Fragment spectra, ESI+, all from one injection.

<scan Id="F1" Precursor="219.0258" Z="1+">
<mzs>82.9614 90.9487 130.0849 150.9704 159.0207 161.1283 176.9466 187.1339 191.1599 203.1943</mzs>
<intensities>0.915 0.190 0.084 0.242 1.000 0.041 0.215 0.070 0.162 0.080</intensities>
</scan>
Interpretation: Reads as inorganic or metal-containing ion. A better scan would help confirm this. Confidence 0.75. Elutes at 1.9 min.

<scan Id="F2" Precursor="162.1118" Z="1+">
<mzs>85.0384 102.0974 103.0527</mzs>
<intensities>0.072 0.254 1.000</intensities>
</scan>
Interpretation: Tentative composition C7H16NO3+. A better scan would help confirm this. Much of the strong signal is not assigned to this ion. Elutes at 1.9 min.

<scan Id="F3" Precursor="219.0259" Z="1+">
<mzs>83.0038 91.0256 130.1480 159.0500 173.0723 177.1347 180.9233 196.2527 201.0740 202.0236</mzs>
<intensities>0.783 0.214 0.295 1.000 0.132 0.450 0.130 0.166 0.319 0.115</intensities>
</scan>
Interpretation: Reads as inorganic or metal-containing ion. A better scan would help confirm this. Confidence 0.76. Elutes at 1.9 min.

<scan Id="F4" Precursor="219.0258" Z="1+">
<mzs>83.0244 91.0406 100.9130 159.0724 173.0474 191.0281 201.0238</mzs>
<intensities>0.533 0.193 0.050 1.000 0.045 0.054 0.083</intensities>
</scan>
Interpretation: Reads as inorganic or metal-containing ion. A better scan would help confirm this. Confidence 0.77. Elutes at 1.8 min.

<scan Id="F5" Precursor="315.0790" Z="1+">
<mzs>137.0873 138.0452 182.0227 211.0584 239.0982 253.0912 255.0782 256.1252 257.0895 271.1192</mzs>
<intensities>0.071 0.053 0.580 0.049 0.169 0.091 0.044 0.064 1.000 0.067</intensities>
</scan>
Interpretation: [M+Na]+ of C10H16N2O8, probably EDTA, O=C(O)CN(CCN(CC(=O)O)CC(=O)O)CC(=O)O. A better scan would help confirm this. Confidence 0.83. Elutes at 1.9 min.
Peak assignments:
211.0584 C8H12NaO5+ (C2H4N2O3 lost)
Ranked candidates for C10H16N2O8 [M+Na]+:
EDTA, O=C(O)CN(CCN(CC(=O)O)CC(=O)O)CC(=O)O (83%)
other (17%)

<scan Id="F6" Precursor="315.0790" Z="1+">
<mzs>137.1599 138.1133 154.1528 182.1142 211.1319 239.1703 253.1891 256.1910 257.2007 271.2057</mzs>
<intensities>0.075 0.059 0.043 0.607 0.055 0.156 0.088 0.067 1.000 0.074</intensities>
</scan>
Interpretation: Tentative composition C10H16N2NaO8+. A better scan would help confirm this. Much of the strong signal is not assigned to this ion. Elutes at 1.9 min.

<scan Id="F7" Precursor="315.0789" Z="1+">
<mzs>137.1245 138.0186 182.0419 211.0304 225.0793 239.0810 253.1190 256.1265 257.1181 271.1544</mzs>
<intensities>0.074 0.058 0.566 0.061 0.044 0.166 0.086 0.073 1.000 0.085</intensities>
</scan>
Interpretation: Tentative composition C10H16N2NaO8+. A better scan would help confirm this. Much of the strong signal is not assigned to this ion. Elutes at 1.9 min.

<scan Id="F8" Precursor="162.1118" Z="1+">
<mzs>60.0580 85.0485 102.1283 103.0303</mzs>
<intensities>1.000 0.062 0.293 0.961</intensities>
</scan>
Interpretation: Tentative composition C7H16NO3+. A better scan would help confirm this. Confidence 0.64. Elutes at 1.9 min.

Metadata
Source: Homo sapiens
MS platform: LTQ Orbitrap Velos (Thermo Scientific)
Material: maternal plasma
Data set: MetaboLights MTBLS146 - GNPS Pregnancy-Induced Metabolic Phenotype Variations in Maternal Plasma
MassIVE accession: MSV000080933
